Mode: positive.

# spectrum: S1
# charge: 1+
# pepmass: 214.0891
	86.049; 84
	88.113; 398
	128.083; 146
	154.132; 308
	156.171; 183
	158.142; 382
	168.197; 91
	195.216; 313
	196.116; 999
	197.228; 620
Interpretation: Small ions: 88.113 C5H14N+. RT 9.7 min.

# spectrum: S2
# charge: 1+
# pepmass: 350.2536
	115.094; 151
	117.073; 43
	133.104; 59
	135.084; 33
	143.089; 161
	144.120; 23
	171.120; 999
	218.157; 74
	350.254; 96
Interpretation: Formula candidates: C21H36NOS+, score 0.31. RT 9.8 min.

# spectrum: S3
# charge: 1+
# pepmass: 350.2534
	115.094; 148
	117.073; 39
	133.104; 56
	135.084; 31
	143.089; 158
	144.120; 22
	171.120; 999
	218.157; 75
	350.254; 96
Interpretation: Formula candidates: C21H36NOS+, score 0.45. RT 10.0 min.

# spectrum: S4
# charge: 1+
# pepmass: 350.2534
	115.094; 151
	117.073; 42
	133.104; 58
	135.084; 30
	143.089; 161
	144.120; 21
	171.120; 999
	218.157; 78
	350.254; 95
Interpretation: Formula candidates: C21H36NOS+, score 0.48. RT 10.5 min.

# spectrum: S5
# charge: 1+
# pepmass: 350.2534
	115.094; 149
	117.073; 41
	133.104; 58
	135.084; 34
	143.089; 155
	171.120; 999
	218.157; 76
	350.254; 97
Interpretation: Formula candidates: C21H36NOS+, score 0.46. RT 10.7 min.

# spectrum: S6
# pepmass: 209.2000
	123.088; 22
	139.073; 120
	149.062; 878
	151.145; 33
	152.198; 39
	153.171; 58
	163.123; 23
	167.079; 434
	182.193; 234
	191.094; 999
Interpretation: Likely siloxane background ion. A better scan would help confirm this. RT 10.8 min.

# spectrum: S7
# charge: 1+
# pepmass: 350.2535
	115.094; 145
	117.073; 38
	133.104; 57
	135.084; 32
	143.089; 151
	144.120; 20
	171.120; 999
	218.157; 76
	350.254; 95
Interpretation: Formula candidates: C21H36NOS+, score 0.37. RT 10.9 min.

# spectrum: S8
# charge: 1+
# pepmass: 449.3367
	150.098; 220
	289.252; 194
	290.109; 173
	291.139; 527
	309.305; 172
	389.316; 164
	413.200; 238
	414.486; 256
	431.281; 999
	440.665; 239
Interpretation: Best ion formula, uncertain: C26H45N2O4+. A better scan would help confirm this. Some main peaks are unassigned, so the spectrum may be mixed. RT 11.2 min.

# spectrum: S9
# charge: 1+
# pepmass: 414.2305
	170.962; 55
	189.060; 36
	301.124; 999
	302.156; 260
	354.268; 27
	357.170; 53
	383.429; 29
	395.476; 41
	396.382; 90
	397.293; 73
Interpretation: Formula candidates: C21H36NO5S+, score 0.15. RT 11.2 min.

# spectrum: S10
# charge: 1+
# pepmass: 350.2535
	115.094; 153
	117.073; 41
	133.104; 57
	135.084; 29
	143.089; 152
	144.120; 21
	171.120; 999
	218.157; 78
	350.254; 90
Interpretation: Formula candidates: C21H36NOS+, score 0.32. RT 11.2 min.

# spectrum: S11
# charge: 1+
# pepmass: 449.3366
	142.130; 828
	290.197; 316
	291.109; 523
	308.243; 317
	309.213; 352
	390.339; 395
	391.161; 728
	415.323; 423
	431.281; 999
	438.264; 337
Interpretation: Best ion formula, uncertain: C26H45N2O4+. A better scan would help confirm this. Some main peaks are unassigned, so the spectrum may be mixed. RT 11.3 min.

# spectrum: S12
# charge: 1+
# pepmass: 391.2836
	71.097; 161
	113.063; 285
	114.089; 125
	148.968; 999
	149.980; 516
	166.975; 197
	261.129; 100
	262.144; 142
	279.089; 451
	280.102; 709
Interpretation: Best ion formula, uncertain: C24H39O4+. A better scan would help confirm this. Some main peaks are unassigned, so the spectrum may be mixed. RT 11.5 min.

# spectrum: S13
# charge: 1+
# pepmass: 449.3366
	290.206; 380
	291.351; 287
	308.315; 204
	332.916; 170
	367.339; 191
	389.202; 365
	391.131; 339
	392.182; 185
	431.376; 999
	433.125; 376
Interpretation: Best ion formula, uncertain: C26H45N2O4+. A better scan would help confirm this. Some main peaks are unassigned, so the spectrum may be mixed. RT 11.5 min.

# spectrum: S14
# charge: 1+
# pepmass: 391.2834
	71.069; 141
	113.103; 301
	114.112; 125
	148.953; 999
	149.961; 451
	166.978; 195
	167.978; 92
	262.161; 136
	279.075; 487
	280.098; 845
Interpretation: Best ion formula, uncertain: C24H39O4+. A better scan would help confirm this. Some main peaks are unassigned, so the spectrum may be mixed. RT 11.9 min.

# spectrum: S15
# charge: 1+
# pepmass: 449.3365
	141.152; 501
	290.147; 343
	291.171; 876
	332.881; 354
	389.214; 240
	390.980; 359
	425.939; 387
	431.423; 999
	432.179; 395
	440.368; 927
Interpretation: Best ion formula, uncertain: C26H45N2O4+. A better scan would help confirm this. Some main peaks are unassigned, so the spectrum may be mixed. RT 11.9 min.

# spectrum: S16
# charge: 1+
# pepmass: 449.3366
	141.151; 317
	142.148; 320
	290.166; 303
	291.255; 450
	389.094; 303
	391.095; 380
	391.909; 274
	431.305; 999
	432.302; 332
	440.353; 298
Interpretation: Best ion formula, uncertain: C26H45N2O4+. A better scan would help confirm this. RT 12.5 min.

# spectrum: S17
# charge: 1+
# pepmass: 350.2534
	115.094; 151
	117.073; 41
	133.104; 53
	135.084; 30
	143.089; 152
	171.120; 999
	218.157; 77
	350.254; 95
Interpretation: Formula candidates: C21H36NOS+, score 0.41. RT 12.8 min.

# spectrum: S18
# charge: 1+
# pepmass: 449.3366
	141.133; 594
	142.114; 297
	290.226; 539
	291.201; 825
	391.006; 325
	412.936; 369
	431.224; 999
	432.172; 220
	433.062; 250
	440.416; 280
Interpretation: Best ion formula, uncertain: C26H45N2O4+. A better scan would help confirm this. Some main peaks are unassigned, so the spectrum may be mixed. RT 13.0 min.

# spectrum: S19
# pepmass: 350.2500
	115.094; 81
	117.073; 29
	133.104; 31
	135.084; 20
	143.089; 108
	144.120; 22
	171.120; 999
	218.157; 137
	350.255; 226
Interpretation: Formula candidates: C21H36NOS+, score 0.80. Top candidate: [M+H]+ of C21H35NOS. Assuming C21H36NOS+: main product ions: 218.157 C11H24NOS+, 171.120 C10H19S+, 143.089 C8H15S+. RT 13.0 min.

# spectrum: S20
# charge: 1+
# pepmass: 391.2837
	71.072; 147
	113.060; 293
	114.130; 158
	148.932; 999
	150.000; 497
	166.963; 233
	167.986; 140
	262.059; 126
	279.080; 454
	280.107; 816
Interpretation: Best ion formula, uncertain: C24H39O4+. A better scan would help confirm this. Some main peaks are unassigned, so the spectrum may be mixed. RT 13.1 min.

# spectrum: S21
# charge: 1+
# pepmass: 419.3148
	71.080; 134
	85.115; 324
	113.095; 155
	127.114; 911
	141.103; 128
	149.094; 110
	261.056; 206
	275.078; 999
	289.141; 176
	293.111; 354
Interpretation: Composition C26H43O4+; not identified further. A better scan would help confirm this. Some main peaks are unassigned, so the spectrum may be mixed. RT 13.2 min.

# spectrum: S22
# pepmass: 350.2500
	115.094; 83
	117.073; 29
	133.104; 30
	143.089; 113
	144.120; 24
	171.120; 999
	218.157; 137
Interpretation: Formula candidates: C21H36NOS+, score 0.79. Top candidate: [M+H]+ of C21H35NOS. Assuming C21H36NOS+: assigned ions: 218.157 C11H24NOS+, 171.120 C10H19S+, 143.089 C8H15S+. RT 13.2 min.

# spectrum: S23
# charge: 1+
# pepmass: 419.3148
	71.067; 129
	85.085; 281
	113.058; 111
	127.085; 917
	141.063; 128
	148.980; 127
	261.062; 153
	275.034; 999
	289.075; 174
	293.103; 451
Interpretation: Composition C26H43O4+; not identified further. A better scan would help confirm this. Some main peaks are unassigned, so the spectrum may be mixed. RT 13.4 min.

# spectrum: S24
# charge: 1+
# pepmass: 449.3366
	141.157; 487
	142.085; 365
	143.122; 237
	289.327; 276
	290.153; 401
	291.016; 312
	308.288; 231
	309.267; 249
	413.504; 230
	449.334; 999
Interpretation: Best ion formula, uncertain: C26H45N2O4+. A better scan would help confirm this. Some main peaks are unassigned, so the spectrum may be mixed. RT 13.4 min.

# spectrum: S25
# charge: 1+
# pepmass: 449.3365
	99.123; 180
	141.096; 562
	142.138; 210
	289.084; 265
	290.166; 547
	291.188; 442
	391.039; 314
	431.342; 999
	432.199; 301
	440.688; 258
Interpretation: Best ion formula, uncertain: C26H45N2O4+. A better scan would help confirm this. Some main peaks are unassigned, so the spectrum may be mixed. RT 13.6 min.

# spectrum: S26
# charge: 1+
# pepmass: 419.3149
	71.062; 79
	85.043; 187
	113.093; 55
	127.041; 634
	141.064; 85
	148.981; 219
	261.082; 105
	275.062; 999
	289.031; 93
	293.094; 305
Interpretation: Best ion formula, uncertain: C26H43O4+. A better scan would help confirm this. Some main peaks are unassigned, so the spectrum may be mixed. RT 13.8 min.

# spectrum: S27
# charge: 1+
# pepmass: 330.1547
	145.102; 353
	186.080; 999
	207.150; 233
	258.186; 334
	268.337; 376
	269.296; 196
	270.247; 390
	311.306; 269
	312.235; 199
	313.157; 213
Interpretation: Small ions: 145.102 C11H13+. RT 13.9 min.

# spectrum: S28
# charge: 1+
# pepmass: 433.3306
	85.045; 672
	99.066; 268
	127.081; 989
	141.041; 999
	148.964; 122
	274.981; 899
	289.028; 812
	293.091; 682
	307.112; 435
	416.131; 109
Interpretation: Best ion formula, uncertain: C27H45O4+. A better scan would help confirm this. Some main peaks are unassigned, so the spectrum may be mixed. RT 14.0 min.

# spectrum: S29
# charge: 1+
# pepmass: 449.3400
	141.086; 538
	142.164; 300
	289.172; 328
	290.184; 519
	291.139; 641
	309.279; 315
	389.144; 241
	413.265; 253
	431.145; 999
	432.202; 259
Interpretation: Best ion formula, uncertain: C26H45N2O4+. A better scan would help confirm this. Some main peaks are unassigned, so the spectrum may be mixed. RT 14.1 min.

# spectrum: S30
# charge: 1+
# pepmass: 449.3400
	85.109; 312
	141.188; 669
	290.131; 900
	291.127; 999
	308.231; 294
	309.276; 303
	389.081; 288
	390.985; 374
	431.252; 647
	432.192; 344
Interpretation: Best ion formula, uncertain: C26H45N2O4+. A better scan would help confirm this. Some main peaks are unassigned, so the spectrum may be mixed. RT 14.3 min.

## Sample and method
Mass spectrometer: LTQ Velos ETD
Run type: blank
Method: lipidomics LC-MS/MS positive mode
Project: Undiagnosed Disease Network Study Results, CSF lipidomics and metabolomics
